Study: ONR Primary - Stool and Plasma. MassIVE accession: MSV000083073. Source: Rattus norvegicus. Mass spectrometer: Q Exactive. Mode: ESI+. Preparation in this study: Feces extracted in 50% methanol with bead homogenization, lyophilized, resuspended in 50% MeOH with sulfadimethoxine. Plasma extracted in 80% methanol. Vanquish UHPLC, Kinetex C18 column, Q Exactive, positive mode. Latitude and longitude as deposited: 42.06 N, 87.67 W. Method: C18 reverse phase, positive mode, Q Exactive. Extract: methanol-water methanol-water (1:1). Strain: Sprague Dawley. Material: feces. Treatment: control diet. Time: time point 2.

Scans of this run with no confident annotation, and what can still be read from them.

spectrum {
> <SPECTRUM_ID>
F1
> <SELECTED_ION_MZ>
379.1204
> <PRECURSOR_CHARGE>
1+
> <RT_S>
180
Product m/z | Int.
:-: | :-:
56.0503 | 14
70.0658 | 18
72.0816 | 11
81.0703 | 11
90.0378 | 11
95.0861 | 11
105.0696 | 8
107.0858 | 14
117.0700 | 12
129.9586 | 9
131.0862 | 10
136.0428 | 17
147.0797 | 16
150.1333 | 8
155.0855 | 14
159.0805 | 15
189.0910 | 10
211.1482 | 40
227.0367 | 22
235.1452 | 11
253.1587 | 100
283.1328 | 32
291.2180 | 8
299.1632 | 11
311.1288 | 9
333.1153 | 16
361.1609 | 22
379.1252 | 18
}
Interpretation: Mass differences fit CH2O2 to 333.1153, SO3 to 299.1632. By mass alone: 155.0855 C12H11+, 117.0700 C9H9+, 107.0858 C8H11+, 105.0696 C8H9+, 95.0861 C7H11+, 81.0703 C6H9+. Ranked ion formulas (unconfirmed): C19H21ClFN2O3+, score 0.31.

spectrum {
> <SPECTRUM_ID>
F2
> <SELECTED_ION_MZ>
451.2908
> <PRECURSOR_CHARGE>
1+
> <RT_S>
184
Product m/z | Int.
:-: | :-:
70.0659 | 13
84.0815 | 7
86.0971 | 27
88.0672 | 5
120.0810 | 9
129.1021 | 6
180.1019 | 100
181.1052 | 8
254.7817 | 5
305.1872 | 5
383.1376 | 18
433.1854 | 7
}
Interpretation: By mass alone: 129.1021 C6H13N2O+, 120.0810 C8H10N+.

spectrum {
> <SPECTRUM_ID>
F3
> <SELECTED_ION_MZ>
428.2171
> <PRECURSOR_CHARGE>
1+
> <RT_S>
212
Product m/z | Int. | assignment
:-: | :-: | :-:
61.9951 | 5 | 
83.0861 | 13 | C6H11+
99.9097 | 8 | 
104.8510 | 6 | 
105.0706 | 8 | C8H9+
126.0914 | 16 | C7H12NO+
136.0753 | 8 | C8H10NO+
159.1169 | 10 | C12H15+
167.0946 | 8 | 
242.1287 | 19 | C14H16N3O+ (C9H14O4 lost)
243.1122 | 100 | C14H15N2O2+ (C9H15NO3 lost)
243.1342 | 11 | C11H19N2O4+ (C12H11NO lost)
267.7040 | 7 | 
285.1241 | 12 | C16H17N2O3+ (C7H13NO2 lost)
303.1331 | 88 | C16H19N2O4+ (C7H11NO lost)
304.1374 | 11 | 
309.1858 | 8 | C21H25O2+ (C2H5N3O3 lost)
350.1869 | 18 | C21H24N3O2+ (C2H6O3 lost)
368.1969 | 28 | C21H26N3O3+ (C2H4O2 lost)
410.2078 | 8 | C23H28N3O4+ (H2O lost)
428.2175 | 54 | C23H30N3O5+ precursor
}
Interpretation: Ion formula probably C23H30N3O5+. This ion alone may not settle the call.

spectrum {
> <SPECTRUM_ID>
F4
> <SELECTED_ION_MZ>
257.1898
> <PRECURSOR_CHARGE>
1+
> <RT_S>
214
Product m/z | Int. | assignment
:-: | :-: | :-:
81.0705 | 17 | C6H9+ (C12H16O lost)
95.0862 | 12 | C7H11+ (C11H14O lost)
105.0700 | 7 | C8H9+ (C10H16O lost)
117.0698 | 8 | C9H9+ (C9H16O lost)
119.0854 | 10 | C9H11+ (C9H14O lost)
131.0857 | 16 | C10H11+ (C8H14O lost)
133.1012 | 16 | C10H13+ (C8H12O lost)
135.1170 | 8 | C10H15+ (C8H10O lost)
140.0681 | 64 | 
143.0851 | 12 | C11H11+ (C7H14O lost)
145.1010 | 12 | C11H13+ (C7H12O lost)
147.1168 | 17 | C11H15+ (C7H10O lost)
157.1014 | 21 | C12H13+ (C6H12O lost)
159.1167 | 22 | C12H15+ (C6H10O lost)
169.1013 | 17 | C13H13+ (C5H12O lost)
171.1172 | 13 | C13H15+ (C5H10O lost)
173.1323 | 34 | C13H17+ (C5H8O lost)
183.1171 | 19 | C14H15+ (C4H10O lost)
197.1326 | 11 | C15H17+ (C3H8O lost)
199.1480 | 14 | C15H19+ (C3H6O lost)
211.1116 | 11 | 
211.1484 | 41 | C16H19+ (C2H6O lost)
215.1433 | 7 | C15H19O+ (C3H6 lost)
229.1946 | 22 | C17H25+ (CO lost)
239.1068 | 9 | 
239.1443 | 9 | 
239.1786 | 32 | C18H23+ (H2O lost)
257.1897 | 100 | C18H25O+ precursor
}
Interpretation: The ion is C18H25O+.

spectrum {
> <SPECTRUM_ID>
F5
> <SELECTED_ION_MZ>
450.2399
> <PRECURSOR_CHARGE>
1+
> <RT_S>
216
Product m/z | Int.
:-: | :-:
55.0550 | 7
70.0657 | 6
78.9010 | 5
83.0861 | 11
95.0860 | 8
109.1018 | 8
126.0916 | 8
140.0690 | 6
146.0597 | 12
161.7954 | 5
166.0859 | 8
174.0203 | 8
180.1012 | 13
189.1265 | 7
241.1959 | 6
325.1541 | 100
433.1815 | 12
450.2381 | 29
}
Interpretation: By mass alone: 146.0597 C9H8NO+, 126.0916 C7H12NO+, 95.0860 C7H11+.

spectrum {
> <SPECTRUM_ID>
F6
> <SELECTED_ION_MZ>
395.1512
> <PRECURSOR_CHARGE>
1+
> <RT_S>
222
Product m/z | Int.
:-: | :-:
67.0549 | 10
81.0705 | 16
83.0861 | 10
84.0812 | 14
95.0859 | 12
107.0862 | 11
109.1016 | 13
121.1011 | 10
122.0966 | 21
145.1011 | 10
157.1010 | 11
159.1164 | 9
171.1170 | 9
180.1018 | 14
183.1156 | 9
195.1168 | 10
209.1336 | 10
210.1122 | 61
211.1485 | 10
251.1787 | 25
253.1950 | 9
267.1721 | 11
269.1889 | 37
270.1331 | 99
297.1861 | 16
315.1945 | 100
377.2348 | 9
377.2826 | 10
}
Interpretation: Mass differences fit SO3 to 315.1945. By mass alone: 171.1170 C13H15+, 157.1010 C12H13+, 145.1011 C11H13+, 122.0966 C8H12N+, 121.1011 C9H13+, 109.1016 C8H13+, 95.0859 C7H11+, 84.0812 C5H10N+, 83.0861 C6H11+.

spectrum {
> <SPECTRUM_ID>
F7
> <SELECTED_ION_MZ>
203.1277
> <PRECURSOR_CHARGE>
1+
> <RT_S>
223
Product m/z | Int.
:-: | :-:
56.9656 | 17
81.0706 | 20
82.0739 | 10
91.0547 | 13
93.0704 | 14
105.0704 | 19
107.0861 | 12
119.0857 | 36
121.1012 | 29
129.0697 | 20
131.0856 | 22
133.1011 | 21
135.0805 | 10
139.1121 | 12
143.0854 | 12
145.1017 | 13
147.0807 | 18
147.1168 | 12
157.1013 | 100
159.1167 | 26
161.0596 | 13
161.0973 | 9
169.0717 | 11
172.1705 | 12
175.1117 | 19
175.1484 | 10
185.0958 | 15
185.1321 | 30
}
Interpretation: Ion formula probably C10H19O4+.

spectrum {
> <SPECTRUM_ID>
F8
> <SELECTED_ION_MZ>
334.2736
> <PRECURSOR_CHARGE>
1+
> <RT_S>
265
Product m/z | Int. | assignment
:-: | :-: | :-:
58.0659 | 15 | C3H8N+
91.0547 | 42 | C7H7+
95.0859 | 2 | 
119.0857 | 82 | C9H11+
120.0890 | 3 | 
133.1013 | 2 | 
166.0859 | 3 | 
214.1800 | 9 | C12H24NO2+ (C9H12 lost)
216.1956 | 2 | 
242.2118 | 17 | C14H28NO2+ (C7H8 lost)
243.2137 | 2 | 
269.1897 | 3 | 
270.1940 | 2 | 
287.2008 | 3 | 
288.2032 | 3 | 
315.1952 | 2 | 
316.1987 | 2 | 
334.2736 | 100 | C21H36NO2+ precursor
}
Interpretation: Ion C21H36NO2+, likely [M]+ of C21H36NO2; structure open.
Chance of each structure for C21H36NO2 [M]+: C[N+](C)(CCCCCCCCCCCC(=O)O)Cc1ccccc1 (in silico) 12%; CCc1ccc(C[N+](C)(C)CCCCCCCCCC(=O)O)cc1 (in silico) 4%; other 84%

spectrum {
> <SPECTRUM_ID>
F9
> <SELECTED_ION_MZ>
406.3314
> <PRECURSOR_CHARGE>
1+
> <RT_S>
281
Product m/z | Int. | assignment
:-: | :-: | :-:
56.0001 | 5 | 
57.0343 | 15 | C3H5O+
58.0659 | 16 | C3H8N+
81.0705 | 11 | C6H9+
93.0703 | 13 | C7H9+
107.0862 | 9 | C8H11+
117.0702 | 23 | C9H9+
119.0858 | 7 | C9H11+
121.1009 | 7 | C9H13+
135.0804 | 77 | C9H11O+
147.1055 | 7 | 
147.1169 | 7 | C11H15+
149.0965 | 19 | C10H13O+
225.1669 | 6 | 
230.2007 | 6 | 
270.2431 | 24 | C16H32NO2+ (C9H12O lost)
272.2581 | 13 | C16H34NO2+ (C9H10O lost)
406.3324 | 100 | C25H44NO3+ precursor
}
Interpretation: Ion C25H44NO3+, likely [M]+ of C25H44NO3; structure open.
Chance of each structure for C25H44NO3 [M]+: CC(O)c1ccc(C[N+](C)(C)CCCCCCCCCCCCCC(=O)O)cc1 (in silico) 7%; CCCCCCCCCCCCOC(=O)C[N+](C)(C)C(C)C(O)c1ccccc1 (in silico) 4%; other 89%

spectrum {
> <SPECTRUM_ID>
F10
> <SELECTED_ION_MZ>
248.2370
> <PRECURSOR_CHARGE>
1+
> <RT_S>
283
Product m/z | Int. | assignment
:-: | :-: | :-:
56.9655 | 4 | 
58.0658 | 11 | C3H8N+ dimethyliminium
67.0553 | 2 | 
91.0546 | 55 | C7H7+ benzyl/tropylium
92.0579 | 3 | 
93.0702 | 3 | C7H9+ (C10H21N lost)
95.0859 | 3 | C7H11+ (C10H19N lost)
119.0858 | 3 | C9H11+ (C8H19N lost)
121.1017 | 3 | C9H13+ (C8H17N lost)
121.9739 | 3 | 
124.0867 | 4 | 
135.1160 | 3 | C10H15+ (C7H15N lost)
156.1747 | 31 | C10H22N+ (C7H8 lost)
189.1636 | 3 | C14H21+ (C3H9N lost)
248.2370 | 100 | C17H30N+ precursor
}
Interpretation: [M]+ of C17H30N, probably Benzyl-dimethyl-octylammonium, CCCCCCCC[N+](C)(C)Cc1ccccc1. Class: Benzene and substituted derivatives.
Chance of each structure for C17H30N [M]+: Benzyl-dimethyl-octylammonium, CCCCCCCC[N+](C)(C)Cc1ccccc1 75%; other 25%

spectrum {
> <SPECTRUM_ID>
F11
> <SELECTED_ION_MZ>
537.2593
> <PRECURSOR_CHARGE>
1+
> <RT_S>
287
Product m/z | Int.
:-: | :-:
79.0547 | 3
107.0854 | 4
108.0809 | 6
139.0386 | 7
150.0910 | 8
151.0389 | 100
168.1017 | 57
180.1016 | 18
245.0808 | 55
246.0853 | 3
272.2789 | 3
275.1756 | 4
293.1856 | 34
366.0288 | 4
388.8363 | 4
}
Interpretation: Ranked ion formulas (unconfirmed): C30H37N2O7+, score 0.78. If C30H37N2O7+: fragment formulas: 293.1856 C16H25N2O3+, 275.1756 C16H23N2O2+, 245.0808 C14H13O4+, 180.1016 C10H14NO2+, 168.1017 C9H14NO2+, 151.0389 C8H7O3+, 150.0910 C9H12NO+, 139.0386 C7H7O3+, 108.0809 C7H10N+, 107.0854 C8H11+.

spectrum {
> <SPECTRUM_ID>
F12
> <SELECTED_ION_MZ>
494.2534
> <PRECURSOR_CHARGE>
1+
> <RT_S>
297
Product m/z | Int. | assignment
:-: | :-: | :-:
63.9296 | 4 | 
93.0705 | 5 | C7H9+
130.1115 | 5 | 
131.0856 | 27 | C10H11+
133.1011 | 18 | C10H13+
136.0757 | 45 | C8H10NO+
157.1013 | 7 | C12H13+
158.8880 | 6 | 
159.1155 | 6 | 
165.0542 | 24 | C9H9O3+
167.9307 | 6 | 
182.0811 | 49 | C9H12NO3+
238.0910 | 6 | 
239.1806 | 7 | 
259.9073 | 5 | 
285.1846 | 100 | C19H25O2+
286.1874 | 7 | 
448.2503 | 6 | 
494.2502 | 8 | C29H36NO6+ precursor
}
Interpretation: Ion C29H36NO6+, likely [M+H]+ of C29H35NO6; structure open.

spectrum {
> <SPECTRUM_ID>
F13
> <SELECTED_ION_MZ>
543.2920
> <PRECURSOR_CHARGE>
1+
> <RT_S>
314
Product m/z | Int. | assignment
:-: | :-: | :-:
51.9269 | 6 | 
79.9639 | 5 | 
211.0937 | 22 | C9H16NaO4+
251.0892 | 8 | C11H16NaO5+
317.8588 | 7 | 
325.6690 | 7 | 
355.1877 | 100 | C20H28NaO4+ (C9H16O4 lost)
525.3160 | 11 | 
540.0443 | 8 | 
}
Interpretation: Ion formula probably C29H44NaO8+.

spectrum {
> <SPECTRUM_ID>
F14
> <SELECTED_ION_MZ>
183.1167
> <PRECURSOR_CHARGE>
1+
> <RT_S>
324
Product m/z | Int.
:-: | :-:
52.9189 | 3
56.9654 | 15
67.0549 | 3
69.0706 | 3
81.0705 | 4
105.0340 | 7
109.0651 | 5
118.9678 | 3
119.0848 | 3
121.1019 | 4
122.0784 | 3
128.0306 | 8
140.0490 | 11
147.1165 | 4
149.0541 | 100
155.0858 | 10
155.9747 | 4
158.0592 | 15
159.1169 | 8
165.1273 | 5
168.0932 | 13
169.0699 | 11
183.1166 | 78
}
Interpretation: Ion formula probably C14H15+. May be an in-source fragment. Much of the strong signal is not assigned to this ion.

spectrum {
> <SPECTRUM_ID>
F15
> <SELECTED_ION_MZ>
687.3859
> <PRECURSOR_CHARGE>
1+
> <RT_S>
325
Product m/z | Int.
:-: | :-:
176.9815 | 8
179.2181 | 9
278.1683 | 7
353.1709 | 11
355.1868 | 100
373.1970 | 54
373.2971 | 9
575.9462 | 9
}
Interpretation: Ion formula probably C40H56NaO8+.

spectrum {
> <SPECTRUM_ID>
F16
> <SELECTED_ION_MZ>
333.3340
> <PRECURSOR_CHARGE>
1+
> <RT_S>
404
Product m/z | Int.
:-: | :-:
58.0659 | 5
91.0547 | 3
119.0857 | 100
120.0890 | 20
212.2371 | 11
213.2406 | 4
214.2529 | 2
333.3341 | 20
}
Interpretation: [M]+ of C23H42N; a weak lead is dodecyl-[(4-ethylphenyl)methyl]-dimethylazanium, CCCCCCCCCCCC[N+](C)(C)Cc1ccc(CC)cc1 or something close to it. Class: Benzene and substituted derivatives. What was isolated is the M+1 isotope of that ion.

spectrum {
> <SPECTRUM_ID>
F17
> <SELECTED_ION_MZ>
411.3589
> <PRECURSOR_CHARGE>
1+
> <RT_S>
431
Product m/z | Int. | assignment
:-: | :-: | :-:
70.0658 | 100 | C4H8N+
76.8722 | 5 | 
81.0700 | 5 | C6H9+
86.0969 | 6 | C5H12N+
109.1016 | 6 | C8H13+
114.0913 | 5 | C6H12NO+
163.9451 | 6 | 
256.9994 | 6 | 
343.2220 | 33 | 
393.3497 | 28 | 
411.3641 | 8 | 
}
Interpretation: Ion formula probably C24H47N2O3+.

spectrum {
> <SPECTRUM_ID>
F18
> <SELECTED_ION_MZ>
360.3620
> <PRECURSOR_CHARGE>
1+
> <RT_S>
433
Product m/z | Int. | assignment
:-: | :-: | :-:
58.0659 | 7 | C3H8N+
58.9899 | 2 | 
84.0346 | 2 | 
91.0546 | 7 | C7H7+
93.1015 | 2 | 
117.0697 | 4 | 
119.0857 | 100 | C9H11+
137.0596 | 4 | 
240.0995 | 2 | 
240.2683 | 18 | C16H34N+ (C9H12 lost)
360.3623 | 40 | C25H46N+ precursor
}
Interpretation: [M]+ of C25H46N; a weak lead is (4-ethylphenyl)methyl-dimethyl-tetradecylazanium, CCCCCCCCCCCCCC[N+](C)(C)Cc1ccc(CC)cc1 or something close to it. Class: Benzene and substituted derivatives.
Chance of each structure for C25H46N [M]+: (4-ethylphenyl)methyl-dimethyl-tetradecylazanium, CCCCCCCCCCCCCC[N+](C)(C)Cc1ccc(CC)cc1 61%; other 39%

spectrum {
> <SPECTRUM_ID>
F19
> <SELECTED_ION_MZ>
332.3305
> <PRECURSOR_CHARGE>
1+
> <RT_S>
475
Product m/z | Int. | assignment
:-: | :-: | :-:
58.0660 | 17 | C3H8N+
91.0547 | 39 | C7H7+
119.0857 | 73 | C9H11+
166.8431 | 6 | 
168.1843 | 6 | 
212.2368 | 16 | C14H30N+ (C9H12 lost)
240.2686 | 17 | C16H34N+ (C7H8 lost)
244.0067 | 7 | 
315.1937 | 9 | 
332.3303 | 100 | C23H42N+ precursor
}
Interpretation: Ion formula probably C23H42N+.
Chance of each structure for C23H42N [M]+: dodecyl-[(4-ethylphenyl)methyl]-dimethylazanium, CCCCCCCCCCCC[N+](C)(C)Cc1ccc(CC)cc1 27%; Benzyl-dimethyl-tetradecylammonium, CCCCCCCCCCCCCC[N+](C)(C)Cc1ccccc1 8%; dodecyl-dimethyl-(1-phenylpropan-2-yl)azanium, CCCCCCCCCCCC[N+](C)(C)C(C)Cc1ccccc1 6%; other 59%

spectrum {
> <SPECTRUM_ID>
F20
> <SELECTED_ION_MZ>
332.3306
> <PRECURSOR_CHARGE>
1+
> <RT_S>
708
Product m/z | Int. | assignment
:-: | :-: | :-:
52.0304 | 2 | 
58.0658 | 16 | C3H8N+
77.9911 | 2 | 
91.0547 | 24 | C7H7+
114.0723 | 3 | 
119.0856 | 100 | C9H11+
120.0892 | 3 | 
152.1207 | 2 | 
209.1296 | 3 | 
212.2371 | 13 | C14H30N+ (C9H12 lost)
240.2685 | 17 | C16H34N+ (C7H8 lost)
251.7719 | 3 | 
332.3310 | 86 | C23H42N+ precursor
}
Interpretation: Ion formula probably C23H42N+.
Chance of each structure for C23H42N [M]+: dodecyl-[(4-ethylphenyl)methyl]-dimethylazanium, CCCCCCCCCCCC[N+](C)(C)Cc1ccc(CC)cc1 27%; Benzyl-dimethyl-tetradecylammonium, CCCCCCCCCCCCCC[N+](C)(C)Cc1ccccc1 8%; dodecyl-dimethyl-(1-phenylpropan-2-yl)azanium, CCCCCCCCCCCC[N+](C)(C)C(C)Cc1ccccc1 6%; other 59%
